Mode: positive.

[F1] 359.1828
359.183 = 100% C19H28NaO5+ precursor / 312.289 = 11% / 81.070 = 11% C6H9+ / 341.172 = 10% C19H26NaO4+ loss of H2O / 95.086 = 10% C7H11+ / 316.659 = 9% / 109.101 = 8% C8H13+ / 107.086 = 8% C8H11+ / 121.101 = 8% / 93.070 = 7% C7H9+ /
155.107 = 6% C9H15O2+ / 67.055 = 6% C5H7+ / 133.101 = 6% / 119.086 = 5% C9H11+ / 135.117 = 5% C10H15+ / 275.200 = 4% C18H27O2+ loss of CHNaO3 / 83.086 = 4% C6H11+ / 294.280 = 4% / 159.117 = 4% C12H15+ / 97.101 = 4% C7H13+ /
137.096 = 4% C9H13O+ / 147.117 = 3% C11H15+ / 342.173 = 3% / 173.133 = 3% C13H17+ / 125.096 = 3% C8H13O+ / 69.070 = 3% C5H9+ / 111.080 = 3% C7H11O+ / 79.054 = 3% C6H7+ / 131.085 = 3% C10H11+ / 235.169 = 3% C15H23O2+ /
85.065 = 2% C5H9O+ / 71.086 = 2% C5H11+ / 105.070 = 2% C8H9+ / 135.081 = 2% C9H11O+ / 167.107 = 2% C10H15O2+ / 55.055 = 2% C4H7+
-> C19H28NaO5+; most likely C19H28O5 as [M+Na]+. No structure assigned. Retention time: 4.3 min.

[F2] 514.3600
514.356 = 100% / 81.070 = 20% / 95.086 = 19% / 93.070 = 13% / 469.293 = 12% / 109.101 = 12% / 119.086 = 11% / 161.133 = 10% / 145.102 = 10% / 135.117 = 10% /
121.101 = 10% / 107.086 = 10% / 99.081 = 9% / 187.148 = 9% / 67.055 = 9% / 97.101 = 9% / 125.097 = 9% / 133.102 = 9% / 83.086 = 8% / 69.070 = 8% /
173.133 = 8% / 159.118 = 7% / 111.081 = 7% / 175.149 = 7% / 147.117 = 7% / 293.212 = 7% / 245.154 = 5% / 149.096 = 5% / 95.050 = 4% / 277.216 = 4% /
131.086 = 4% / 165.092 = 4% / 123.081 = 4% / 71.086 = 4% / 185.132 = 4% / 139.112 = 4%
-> Low-mass fragments fit 173.133 C13H17+, 161.133 C12H17+, 159.118 C12H15+, 147.117 C11H15+, 145.102 C11H13+, 135.117 C10H15+, 131.086 C10H11+, 125.097 C8H13O+, 123.081 C8H11O+, 119.086 C9H11+, 111.081 C7H11O+, 109.101 C8H13+, 107.086 C8H11+, 99.081 C6H11O+, 97.101 C7H13+, 95.086 C7H11+, 95.050 C6H7O+, 93.070 C7H9+, 83.086 C6H11+, 81.070 C6H9+, 71.086 C5H11+, 69.070 C5H9+, 67.055 C5H7+. No formula scored well. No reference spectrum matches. Retention time: 4.4 min.

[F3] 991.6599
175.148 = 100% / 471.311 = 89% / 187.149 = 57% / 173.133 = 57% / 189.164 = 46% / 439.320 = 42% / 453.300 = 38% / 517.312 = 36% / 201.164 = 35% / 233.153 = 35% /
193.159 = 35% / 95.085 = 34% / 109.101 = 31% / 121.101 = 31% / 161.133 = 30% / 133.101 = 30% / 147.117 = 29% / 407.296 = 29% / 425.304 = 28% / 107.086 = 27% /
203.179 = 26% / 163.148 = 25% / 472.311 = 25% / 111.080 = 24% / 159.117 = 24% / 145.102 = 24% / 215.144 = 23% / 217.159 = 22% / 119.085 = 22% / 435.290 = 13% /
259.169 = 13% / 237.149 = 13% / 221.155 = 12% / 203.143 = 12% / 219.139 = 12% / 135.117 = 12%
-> Low-mass fragments fit 173.133 C13H17+, 163.148 C12H19+, 161.133 C12H17+, 159.117 C12H15+, 147.117 C11H15+, 145.102 C11H13+, 135.117 C10H15+, 119.085 C9H11+, 109.101 C8H13+, 107.086 C8H11+, 95.085 C7H11+. No formula scored well. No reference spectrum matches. Retention time: 4.4 min.

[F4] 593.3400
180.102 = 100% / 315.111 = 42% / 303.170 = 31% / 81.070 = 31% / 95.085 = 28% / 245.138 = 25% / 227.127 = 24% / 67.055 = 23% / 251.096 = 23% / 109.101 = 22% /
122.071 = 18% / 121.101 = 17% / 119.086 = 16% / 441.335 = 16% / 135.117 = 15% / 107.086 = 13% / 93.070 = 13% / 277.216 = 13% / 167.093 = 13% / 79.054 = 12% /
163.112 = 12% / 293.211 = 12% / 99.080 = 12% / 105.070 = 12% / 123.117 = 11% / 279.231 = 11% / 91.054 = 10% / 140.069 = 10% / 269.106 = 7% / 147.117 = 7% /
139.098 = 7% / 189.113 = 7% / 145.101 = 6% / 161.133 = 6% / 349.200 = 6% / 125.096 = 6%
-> Low-mass fragments fit 161.133 C12H17+, 147.117 C11H15+, 145.101 C11H13+, 139.098 C6H11N4+, 135.117 C10H15+, 125.096 C8H13O+, 123.117 C9H15+, 119.086 C9H11+, 109.101 C8H13+, 107.086 C8H11+, 105.070 C8H9+, 95.085 C7H11+, 93.070 C7H9+, 91.054 C7H7+, 81.070 C6H9+, 79.054 C6H7+, 67.055 C5H7+. No formula scored well. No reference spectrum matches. Retention time: 4.3 min.

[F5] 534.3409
175.148 = 100% C13H19+ / 95.086 = 67% C7H11+ / 471.310 = 64% C29H43O5+ loss of CH5NO2 / 173.133 = 49% C13H17+ / 453.300 = 45% C29H41O4+ loss of CH7NO3 / 121.101 = 44% / 119.086 = 41% C9H11+ / 81.070 = 38% C6H9+ / 133.101 = 37% / 145.101 = 37% C11H13+ /
109.101 = 36% C8H13+ / 147.117 = 35% C11H15+ / 111.080 = 34% C7H11O+ / 107.086 = 33% C8H11+ / 93.070 = 33% C7H9+ / 159.117 = 32% C12H15+ / 517.316 = 31% C30H45O7+ loss of NH3 / 435.288 = 31% C29H39O3+ loss of CH9NO4 / 233.154 = 30% C15H21O2+ / 407.295 = 30% C28H39O2+ /
472.317 = 30% C29H44O5+• / 187.148 = 30% C14H19+ / 161.132 = 29% C12H17+ / 534.348 = 29% C30H48NO7+ precursor / 409.120 = 28% / 105.070 = 28% C8H9+ / 425.306 = 27% C28H41O3+ / 135.117 = 25% C10H15+ / 191.144 = 24% C13H19O+ / 67.055 = 23% C5H7+ /
221.153 = 22% C14H21O2+ / 219.139 = 22% C14H19O2+ / 177.164 = 21% C13H21+ / 193.159 = 21% C13H21O+ / 215.144 = 21% C15H19O+ / 131.086 = 18% C10H11+
-> C30H48NO7+; most likely C30H44O7 as [M+NH4]+. No structure assigned. Retention time: 4.4 min.

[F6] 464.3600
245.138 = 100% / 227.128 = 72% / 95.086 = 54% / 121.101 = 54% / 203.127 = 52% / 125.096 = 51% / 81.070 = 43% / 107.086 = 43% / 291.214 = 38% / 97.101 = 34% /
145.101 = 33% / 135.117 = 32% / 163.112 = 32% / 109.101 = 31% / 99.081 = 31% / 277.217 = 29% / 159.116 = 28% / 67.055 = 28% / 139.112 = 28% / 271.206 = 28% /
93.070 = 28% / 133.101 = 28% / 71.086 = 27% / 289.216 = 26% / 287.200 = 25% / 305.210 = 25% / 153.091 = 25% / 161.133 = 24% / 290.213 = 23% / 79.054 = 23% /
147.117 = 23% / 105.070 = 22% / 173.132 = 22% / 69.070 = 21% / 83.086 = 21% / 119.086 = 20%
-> Low-mass fragments fit 173.132 C13H17+, 161.133 C12H17+, 159.116 C12H15+, 147.117 C11H15+, 145.101 C11H13+, 139.112 C9H15O+, 135.117 C10H15+, 125.096 C8H13O+, 119.086 C9H11+, 109.101 C8H13+, 107.086 C8H11+, 105.070 C8H9+, 97.101 C7H13+, 95.086 C7H11+, 93.070 C7H9+, 83.086 C6H11+, 81.070 C6H9+, 79.054 C6H7+, 71.086 C5H11+, 69.070 C5H9+, 67.055 C5H7+. No formula scored well. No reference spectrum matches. Retention time: 4.3 min.

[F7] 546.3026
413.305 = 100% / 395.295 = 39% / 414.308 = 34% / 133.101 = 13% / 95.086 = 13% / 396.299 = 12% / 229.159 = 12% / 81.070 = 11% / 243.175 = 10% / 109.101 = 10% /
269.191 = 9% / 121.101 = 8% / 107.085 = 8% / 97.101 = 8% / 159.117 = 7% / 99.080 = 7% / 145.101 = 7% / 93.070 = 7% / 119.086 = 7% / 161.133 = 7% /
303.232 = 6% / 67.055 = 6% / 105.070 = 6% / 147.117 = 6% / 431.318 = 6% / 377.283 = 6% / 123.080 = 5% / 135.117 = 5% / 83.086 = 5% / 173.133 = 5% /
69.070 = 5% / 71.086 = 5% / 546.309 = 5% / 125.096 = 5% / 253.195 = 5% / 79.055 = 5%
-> Low-mass fragments fit 161.133 C12H17+, 159.117 C12H15+, 147.117 C11H15+, 145.101 C11H13+, 135.117 C10H15+, 119.086 C9H11+, 109.101 C8H13+, 107.085 C8H11+, 105.070 C8H9+, 97.101 C7H13+, 95.086 C7H11+, 93.070 C7H9+, 81.070 C6H9+, 67.055 C5H7+. Tentative formulas, best first: C28H45NNaO8+ (score 0.13, explains 100%). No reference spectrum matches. Retention time: 4.2 min.

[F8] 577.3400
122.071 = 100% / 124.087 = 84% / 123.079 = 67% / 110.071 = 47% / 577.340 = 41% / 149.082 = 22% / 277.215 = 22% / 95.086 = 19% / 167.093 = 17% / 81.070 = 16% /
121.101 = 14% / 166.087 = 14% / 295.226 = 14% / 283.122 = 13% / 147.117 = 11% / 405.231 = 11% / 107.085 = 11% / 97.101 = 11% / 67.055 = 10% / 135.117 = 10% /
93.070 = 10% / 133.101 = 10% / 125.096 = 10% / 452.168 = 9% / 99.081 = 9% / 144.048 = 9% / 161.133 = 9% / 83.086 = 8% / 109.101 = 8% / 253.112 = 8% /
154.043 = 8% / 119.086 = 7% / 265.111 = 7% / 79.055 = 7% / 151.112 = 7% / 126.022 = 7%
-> Low-mass fragments fit 161.133 C12H17+, 151.112 C10H15O+, 147.117 C11H15+, 135.117 C10H15+, 119.086 C9H11+, 109.101 C8H13+, 107.085 C8H11+, 97.101 C7H13+, 95.086 C7H11+, 93.070 C7H9+, 83.086 C6H11+, 81.070 C6H9+, 79.055 C6H7+, 67.055 C5H7+. No formula scored well. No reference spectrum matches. Retention time: 4.2 min.

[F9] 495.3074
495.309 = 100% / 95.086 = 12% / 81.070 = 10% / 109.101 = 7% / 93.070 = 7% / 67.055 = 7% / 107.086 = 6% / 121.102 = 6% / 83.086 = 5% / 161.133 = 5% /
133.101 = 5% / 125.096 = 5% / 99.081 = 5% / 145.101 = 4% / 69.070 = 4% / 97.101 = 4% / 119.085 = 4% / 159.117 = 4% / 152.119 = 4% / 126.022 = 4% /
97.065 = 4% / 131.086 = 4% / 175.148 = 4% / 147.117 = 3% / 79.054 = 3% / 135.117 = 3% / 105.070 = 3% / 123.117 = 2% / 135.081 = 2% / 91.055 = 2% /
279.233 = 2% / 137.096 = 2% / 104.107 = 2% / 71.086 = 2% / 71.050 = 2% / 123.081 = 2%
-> Low-mass fragments fit 161.133 C12H17+, 159.117 C12H15+, 147.117 C11H15+, 145.101 C11H13+, 135.117 C10H15+, 135.081 C9H11O+, 131.086 C10H11+, 123.117 C9H15+, 119.085 C9H11+, 109.101 C8H13+, 107.086 C8H11+, 105.070 C8H9+, 104.107 C5H14NO+, 97.101 C7H13+, 95.086 C7H11+, 93.070 C7H9+, 91.055 C7H7+, 83.086 C6H11+, 81.070 C6H9+, 79.054 C6H7+, 71.086 C5H11+, 71.050 C4H7O+, 69.070 C5H9+, 67.055 C5H7+. Possible markers: 104.107 (choline), 91.055 (benzyl or tropylium). Tentative formulas, best first: C26H43N2O7+ (score 0.11, explains 100%). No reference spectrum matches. Retention time: 4.3 min.

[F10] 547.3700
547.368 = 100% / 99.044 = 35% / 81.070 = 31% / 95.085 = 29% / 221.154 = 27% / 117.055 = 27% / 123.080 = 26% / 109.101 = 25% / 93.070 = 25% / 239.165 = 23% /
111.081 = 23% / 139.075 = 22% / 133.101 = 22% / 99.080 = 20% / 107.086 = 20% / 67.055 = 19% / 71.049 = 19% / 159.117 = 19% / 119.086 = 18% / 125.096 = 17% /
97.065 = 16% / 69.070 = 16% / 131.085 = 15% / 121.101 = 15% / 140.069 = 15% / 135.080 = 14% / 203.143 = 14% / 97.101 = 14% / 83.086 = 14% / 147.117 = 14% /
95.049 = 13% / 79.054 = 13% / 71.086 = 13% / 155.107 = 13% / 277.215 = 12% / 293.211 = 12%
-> Low-mass fragments fit 159.117 C12H15+, 147.117 C11H15+, 131.085 C10H11+, 119.086 C9H11+, 117.055 C5H9O3+, 111.081 C7H11O+, 109.101 C8H13+, 107.086 C8H11+, 97.101 C7H13+, 95.085 C7H11+, 93.070 C7H9+, 83.086 C6H11+, 81.070 C6H9+, 79.054 C6H7+, 71.086 C5H11+, 71.049 C4H7O+, 69.070 C5H9+, 67.055 C5H7+. No formula scored well. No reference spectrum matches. Retention time: 4.2 min.

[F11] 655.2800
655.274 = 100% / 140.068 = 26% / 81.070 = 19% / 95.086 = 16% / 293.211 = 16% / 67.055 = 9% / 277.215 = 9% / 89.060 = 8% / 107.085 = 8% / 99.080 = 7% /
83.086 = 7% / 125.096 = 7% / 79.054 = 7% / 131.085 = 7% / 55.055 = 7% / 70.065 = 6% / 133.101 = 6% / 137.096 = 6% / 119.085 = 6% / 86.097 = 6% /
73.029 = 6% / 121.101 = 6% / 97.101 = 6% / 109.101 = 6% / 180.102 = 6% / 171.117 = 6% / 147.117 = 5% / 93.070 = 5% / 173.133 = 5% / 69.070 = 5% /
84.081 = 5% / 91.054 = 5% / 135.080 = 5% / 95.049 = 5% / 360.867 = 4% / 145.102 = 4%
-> Low-mass fragments fit 173.133 C13H17+, 171.117 C13H15+, 147.117 C11H15+, 145.102 C11H13+, 131.085 C10H11+, 125.096 C8H13O+, 119.085 C9H11+, 109.101 C8H13+, 107.085 C8H11+, 97.101 C7H13+, 95.086 C7H11+, 93.070 C7H9+, 91.054 C7H7+, 89.060 C4H9O2+, 86.097 C5H12N+, 84.081 C5H10N+, 83.086 C6H11+, 81.070 C6H9+, 79.054 C6H7+, 73.029 C3H5O2+, 70.065 C4H8N+, 69.070 C5H9+, 67.055 C5H7+, 55.055 C4H7+. Possible markers: 91.054 (benzyl or tropylium), 89.060 (polyethylene glycol unit), 86.097 (leucine or isoleucine immonium). No formula scored well. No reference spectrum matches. Retention time: 4.3 min.

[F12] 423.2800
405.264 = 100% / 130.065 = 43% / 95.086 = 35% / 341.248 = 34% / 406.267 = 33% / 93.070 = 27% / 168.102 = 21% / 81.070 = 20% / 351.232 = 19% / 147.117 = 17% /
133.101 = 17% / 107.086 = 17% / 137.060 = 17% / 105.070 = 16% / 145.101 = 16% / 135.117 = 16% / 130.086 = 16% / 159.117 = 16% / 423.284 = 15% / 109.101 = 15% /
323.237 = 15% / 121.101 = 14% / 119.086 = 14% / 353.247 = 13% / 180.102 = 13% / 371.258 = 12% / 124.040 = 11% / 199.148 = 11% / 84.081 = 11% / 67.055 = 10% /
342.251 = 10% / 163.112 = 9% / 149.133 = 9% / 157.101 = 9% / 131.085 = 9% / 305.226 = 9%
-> Low-mass fragments fit 159.117 C12H15+, 157.101 C12H13+, 149.133 C11H17+, 147.117 C11H15+, 145.101 C11H13+, 135.117 C10H15+, 131.085 C10H11+, 130.065 C9H8N+, 124.040 C6H6NO2+, 119.086 C9H11+, 109.101 C8H13+, 107.086 C8H11+, 105.070 C8H9+, 95.086 C7H11+, 93.070 C7H9+, 84.081 C5H10N+, 81.070 C6H9+, 67.055 C5H7+. Possible markers: 130.065 (indole methylene). No formula scored well. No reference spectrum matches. Retention time: 4.2 min.

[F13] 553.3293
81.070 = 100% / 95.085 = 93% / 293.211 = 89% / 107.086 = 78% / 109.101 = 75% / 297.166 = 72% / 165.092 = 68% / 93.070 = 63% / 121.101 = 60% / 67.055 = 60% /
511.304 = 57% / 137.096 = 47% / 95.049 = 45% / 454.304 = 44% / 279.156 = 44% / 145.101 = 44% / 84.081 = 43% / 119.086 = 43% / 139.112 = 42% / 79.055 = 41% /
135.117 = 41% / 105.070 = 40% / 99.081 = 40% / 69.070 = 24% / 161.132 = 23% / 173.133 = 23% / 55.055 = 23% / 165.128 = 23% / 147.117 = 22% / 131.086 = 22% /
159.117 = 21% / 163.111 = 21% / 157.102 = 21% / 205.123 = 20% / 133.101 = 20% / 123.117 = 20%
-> Low-mass fragments fit 173.133 C13H17+, 165.128 C11H17O+, 165.092 C10H13O2+, 161.132 C12H17+, 159.117 C12H15+, 157.102 C12H13+, 147.117 C11H15+, 145.101 C11H13+, 135.117 C10H15+, 131.086 C10H11+, 123.117 C9H15+, 119.086 C9H11+, 109.101 C8H13+, 107.086 C8H11+, 105.070 C8H9+, 95.085 C7H11+, 95.049 C6H7O+, 93.070 C7H9+, 84.081 C5H10N+, 81.070 C6H9+, 79.055 C6H7+, 69.070 C5H9+, 67.055 C5H7+, 55.055 C4H7+. Possible markers: 84.081 (lysine or pipecolate immonium). Tentative formulas, best first: C32H45N2O6+ (score 0.12, explains 94%); C25H49N2O11+ (score 0.08, explains 95%). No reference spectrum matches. Retention time: 4.4 min.

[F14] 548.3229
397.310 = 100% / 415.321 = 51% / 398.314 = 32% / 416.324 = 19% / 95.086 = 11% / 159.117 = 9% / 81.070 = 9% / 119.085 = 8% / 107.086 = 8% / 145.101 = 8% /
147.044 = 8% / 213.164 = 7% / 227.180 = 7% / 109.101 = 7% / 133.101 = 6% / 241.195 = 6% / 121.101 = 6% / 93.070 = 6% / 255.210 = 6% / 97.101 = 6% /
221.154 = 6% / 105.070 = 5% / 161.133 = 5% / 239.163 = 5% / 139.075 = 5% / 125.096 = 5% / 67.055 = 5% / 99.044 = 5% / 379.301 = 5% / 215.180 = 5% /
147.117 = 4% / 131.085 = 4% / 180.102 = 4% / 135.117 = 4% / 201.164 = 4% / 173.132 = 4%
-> C27H50NO8S+; most likely C27H46O8S as [M+NH4]+. No structure assigned. Retention time: 4.4 min.

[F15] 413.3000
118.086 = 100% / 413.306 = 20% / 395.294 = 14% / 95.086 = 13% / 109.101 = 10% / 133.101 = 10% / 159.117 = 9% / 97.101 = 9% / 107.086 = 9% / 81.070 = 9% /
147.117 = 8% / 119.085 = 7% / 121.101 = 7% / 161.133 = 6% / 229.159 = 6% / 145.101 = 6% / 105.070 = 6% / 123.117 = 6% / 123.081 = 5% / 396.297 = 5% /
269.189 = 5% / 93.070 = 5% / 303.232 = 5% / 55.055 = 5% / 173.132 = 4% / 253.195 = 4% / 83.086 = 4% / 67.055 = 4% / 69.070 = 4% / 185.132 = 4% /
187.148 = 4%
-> Low-mass fragments fit 161.133 C12H17+, 159.117 C12H15+, 147.117 C11H15+, 145.101 C11H13+, 123.117 C9H15+, 119.085 C9H11+, 118.086 C5H12NO2+, 109.101 C8H13+, 107.086 C8H11+, 105.070 C8H9+, 97.101 C7H13+, 95.086 C7H11+, 93.070 C7H9+, 81.070 C6H9+. Tentative formulas, best first: C22H41N2O5+ (score 0.41, explains 90%). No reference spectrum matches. Retention time: 4.2 min.

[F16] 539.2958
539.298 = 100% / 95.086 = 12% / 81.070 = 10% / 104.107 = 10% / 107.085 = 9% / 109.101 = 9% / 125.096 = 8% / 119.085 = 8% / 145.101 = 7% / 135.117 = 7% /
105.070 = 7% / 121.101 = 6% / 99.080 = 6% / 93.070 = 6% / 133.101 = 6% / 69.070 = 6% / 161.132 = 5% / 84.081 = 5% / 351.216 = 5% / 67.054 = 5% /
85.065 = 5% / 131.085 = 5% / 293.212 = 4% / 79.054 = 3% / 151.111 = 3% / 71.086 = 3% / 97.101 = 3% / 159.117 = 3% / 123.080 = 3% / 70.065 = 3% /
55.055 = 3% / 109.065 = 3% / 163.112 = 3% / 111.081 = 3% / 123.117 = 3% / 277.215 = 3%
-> Low-mass fragments fit 161.132 C12H17+, 159.117 C12H15+, 145.101 C11H13+, 135.117 C10H15+, 131.085 C10H11+, 123.117 C9H15+, 119.085 C9H11+, 109.101 C8H13+, 107.085 C8H11+, 105.070 C8H9+, 104.107 C5H14NO+, 97.101 C7H13+, 95.086 C7H11+, 93.070 C7H9+, 84.081 C5H10N+, 81.070 C6H9+, 79.054 C6H7+, 71.086 C5H11+, 70.065 C4H8N+, 69.070 C5H9+, 67.054 C5H7+, 55.055 C4H7+. Possible markers: 104.107 (choline), 84.081 (lysine or pipecolate immonium), 70.065 (proline immonium). Tentative formulas, best first: C27H43N2O9+ (score 0.16, explains 100%). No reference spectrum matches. Retention time: 4.4 min.

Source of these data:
Organism: Mus musculus
Instrument: Q Exactive
Study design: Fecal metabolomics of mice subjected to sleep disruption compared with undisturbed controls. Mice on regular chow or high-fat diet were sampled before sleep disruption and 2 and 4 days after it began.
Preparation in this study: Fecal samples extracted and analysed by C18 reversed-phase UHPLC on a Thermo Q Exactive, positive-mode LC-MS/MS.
Run details: latitude and longitude as deposited: 42.06 N, 87.67 W; time: before sleep disruption; method: C18 RP UHPLC, Q Exactive, positive mode; material: feces; medium: regular chow diet; treatment: control (no sleep disruption); strain: C57BL/6N
Study: ONR MouseStudy
Repository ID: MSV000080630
